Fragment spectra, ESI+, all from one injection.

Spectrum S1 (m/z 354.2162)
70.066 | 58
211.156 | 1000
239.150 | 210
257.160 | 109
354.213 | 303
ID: Small ions: 70.066 C4H8N+. Formula: undetermined. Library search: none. RT 9.2 min.

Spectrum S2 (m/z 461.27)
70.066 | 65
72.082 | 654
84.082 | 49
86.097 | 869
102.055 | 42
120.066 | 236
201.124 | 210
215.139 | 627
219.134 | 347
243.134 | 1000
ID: Small ions: 86.097 C5H12N+, 72.082 C4H10N+, 70.066 C4H8N+. Formula: undetermined. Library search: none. RT 9.4 min.

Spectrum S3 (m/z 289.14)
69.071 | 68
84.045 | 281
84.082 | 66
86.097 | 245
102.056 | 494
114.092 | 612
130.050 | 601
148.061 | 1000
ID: Small ions: 102.056 C4H8NO2+, 86.097 C5H12N+, 84.082 C5H10N+, 84.045 C4H6NO+, 69.071 C5H9+. Formula: undetermined. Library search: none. RT 9.2 min.

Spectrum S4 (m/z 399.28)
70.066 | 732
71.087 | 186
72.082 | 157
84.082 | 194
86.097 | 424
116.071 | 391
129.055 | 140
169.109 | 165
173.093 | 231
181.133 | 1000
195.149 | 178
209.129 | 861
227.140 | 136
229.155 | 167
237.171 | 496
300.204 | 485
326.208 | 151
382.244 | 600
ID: Small ions: 116.071 C5H10NO2+, 86.097 C5H12N+, 84.082 C5H10N+, 72.082 C4H10N+, 71.087 C5H11+, 70.066 C4H8N+. Formula: undetermined. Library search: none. RT 9.4 min.

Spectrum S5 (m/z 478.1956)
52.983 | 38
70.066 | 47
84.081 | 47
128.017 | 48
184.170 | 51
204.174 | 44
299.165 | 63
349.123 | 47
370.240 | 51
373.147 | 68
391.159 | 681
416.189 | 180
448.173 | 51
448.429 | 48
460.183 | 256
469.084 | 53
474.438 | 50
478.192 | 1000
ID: Small ions: 84.081 C5H10N+, 70.066 C4H8N+. Formula: undetermined. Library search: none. RT 9.4 min.

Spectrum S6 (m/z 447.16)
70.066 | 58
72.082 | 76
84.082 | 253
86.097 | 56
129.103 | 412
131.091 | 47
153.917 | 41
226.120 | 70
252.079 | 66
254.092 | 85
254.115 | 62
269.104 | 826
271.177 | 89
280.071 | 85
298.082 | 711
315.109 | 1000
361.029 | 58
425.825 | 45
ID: Small ions: 86.097 C5H12N+, 84.082 C5H10N+, 72.082 C4H10N+, 70.066 C4H8N+. Formula: undetermined. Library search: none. RT 9.4 min.

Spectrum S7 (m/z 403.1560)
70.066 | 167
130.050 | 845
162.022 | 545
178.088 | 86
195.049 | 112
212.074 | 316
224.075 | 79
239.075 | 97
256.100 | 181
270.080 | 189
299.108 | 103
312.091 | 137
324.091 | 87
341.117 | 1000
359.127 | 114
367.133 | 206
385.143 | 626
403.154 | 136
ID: Small ions: 70.066 C4H8N+. Formula: undetermined. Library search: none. RT 9.3 min.

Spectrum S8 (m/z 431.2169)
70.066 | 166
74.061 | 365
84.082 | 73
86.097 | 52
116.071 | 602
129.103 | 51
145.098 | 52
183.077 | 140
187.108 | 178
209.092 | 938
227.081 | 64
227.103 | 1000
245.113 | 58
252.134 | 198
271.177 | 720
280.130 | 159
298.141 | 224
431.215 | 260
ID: Small ions: 116.071 C5H10NO2+, 86.097 C5H12N+, 84.082 C5H10N+, 74.061 C3H8NO+, 70.066 C4H8N+. Formula: undetermined. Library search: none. RT 9.3 min.

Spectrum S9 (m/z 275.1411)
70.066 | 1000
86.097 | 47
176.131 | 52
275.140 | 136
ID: Small ions: 70.066 C4H8N+. Formula: undetermined. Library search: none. RT 9.3 min.

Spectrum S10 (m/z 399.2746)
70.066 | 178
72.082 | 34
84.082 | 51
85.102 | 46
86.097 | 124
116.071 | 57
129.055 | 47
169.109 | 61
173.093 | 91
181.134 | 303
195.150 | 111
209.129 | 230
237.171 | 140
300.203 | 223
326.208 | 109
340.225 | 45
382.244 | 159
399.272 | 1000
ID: Small ions: 116.071 C5H10NO2+, 86.097 C5H12N+, 85.102 C6H13+, 84.082 C5H10N+, 72.082 C4H10N+, 70.066 C4H8N+. Formula: undetermined. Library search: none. RT 9.3 min.

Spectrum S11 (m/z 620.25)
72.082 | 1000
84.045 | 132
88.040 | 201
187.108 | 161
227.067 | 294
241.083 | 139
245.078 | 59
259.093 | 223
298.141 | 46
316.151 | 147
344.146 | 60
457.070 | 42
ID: Small ions: 88.040 C3H6NO2+, 84.045 C4H6NO+, 72.082 C4H10N+. Formula: undetermined. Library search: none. RT 9.4 min.

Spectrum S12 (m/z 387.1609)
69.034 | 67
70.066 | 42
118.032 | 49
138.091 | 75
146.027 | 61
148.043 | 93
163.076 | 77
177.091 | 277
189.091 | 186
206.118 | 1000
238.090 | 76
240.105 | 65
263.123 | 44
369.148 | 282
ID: Formula: undetermined. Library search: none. RT 9.3 min.

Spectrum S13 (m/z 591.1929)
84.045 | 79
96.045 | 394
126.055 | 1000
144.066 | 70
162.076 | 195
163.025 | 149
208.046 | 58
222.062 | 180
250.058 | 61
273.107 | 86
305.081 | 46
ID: Small ions: 84.045 C4H6NO+. Formula: undetermined. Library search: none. RT 9.2 min.

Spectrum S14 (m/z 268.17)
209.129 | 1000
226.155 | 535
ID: Formula: undetermined. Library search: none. RT 9.1 min.

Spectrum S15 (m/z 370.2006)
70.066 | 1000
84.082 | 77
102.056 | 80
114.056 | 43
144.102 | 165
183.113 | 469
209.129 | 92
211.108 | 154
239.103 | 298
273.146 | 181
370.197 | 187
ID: Small ions: 102.056 C4H8NO2+, 84.082 C5H10N+, 70.066 C4H8N+. Formula: undetermined. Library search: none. RT 9.5 min.

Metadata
Species: Streptomyces coelicolor
Mass spectrometer: Diones UltiMate 3000
Preparation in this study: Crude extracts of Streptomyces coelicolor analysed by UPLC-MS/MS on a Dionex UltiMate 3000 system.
Title: Streptomyces data August 2019
